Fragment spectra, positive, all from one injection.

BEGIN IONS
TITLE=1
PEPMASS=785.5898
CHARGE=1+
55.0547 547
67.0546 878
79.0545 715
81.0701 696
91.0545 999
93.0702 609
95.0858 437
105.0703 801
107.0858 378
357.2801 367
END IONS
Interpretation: Ion formula probably C48H81O8+. Confidence 0.88. Elutes at 1.3 min. Collision energy 53.
Candidates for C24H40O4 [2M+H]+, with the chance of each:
  Hyodeoxycholic acid, CC(CCC(=O)O)C1CCC2C3CC(O)C4CC(O)CCC4(C)C3CCC12C, p=0.10
  ChenoDeoxyCholic acid, CC(CCC(=O)O)C1CCC2C3C(O)CC4CC(O)CCC4(C)C3CCC12C, p=0.09
  CC(CCC(=O)O)C1CCC2C3CCC4CC(O)CCC4(C)C3C(O)CC12C, p=0.06
  3beta,4beta-Dihydroxy-5beta-cholan-24-oic acid, CC(CCC(=O)O)C1CCC2C3CCC4C(O)C(O)CCC4(C)C3CCC12C, p=0.04
  other, p=0.71
Peak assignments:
  m/z 55.0547 C4H7+
  m/z 67.0546 C5H7+
  m/z 79.0545 C6H7+
  m/z 81.0701 C6H9+
  m/z 91.0545 C7H7+
  m/z 93.0702 C7H9+
  m/z 95.0858 C7H11+
  m/z 105.0703 C8H9+
  m/z 107.0858 C8H11+
  m/z 357.2801 C24H37O2+

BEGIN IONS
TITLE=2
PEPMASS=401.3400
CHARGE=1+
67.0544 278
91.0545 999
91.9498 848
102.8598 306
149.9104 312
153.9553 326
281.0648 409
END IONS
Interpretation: Ion formula probably C27H45O2+. Some main peaks are unassigned, so the spectrum may be mixed. The spectrum may be mixed. Elutes at 1.0 min. Collision energy 53.

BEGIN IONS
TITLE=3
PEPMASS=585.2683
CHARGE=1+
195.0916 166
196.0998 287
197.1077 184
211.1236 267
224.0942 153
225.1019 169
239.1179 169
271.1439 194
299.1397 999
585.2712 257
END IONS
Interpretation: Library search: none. No formula scored well. Elutes at 0.9 min. Collision energy 53.

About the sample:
Organism: Rattus norvegicus
Mass spectrometer: Thermo Q Exactive Orbitrap
Time: 3 weeks treatment
Dose: 15 mg/kg/day
Health: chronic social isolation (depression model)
Material: serum
Treatment: fluoxetine
Sample: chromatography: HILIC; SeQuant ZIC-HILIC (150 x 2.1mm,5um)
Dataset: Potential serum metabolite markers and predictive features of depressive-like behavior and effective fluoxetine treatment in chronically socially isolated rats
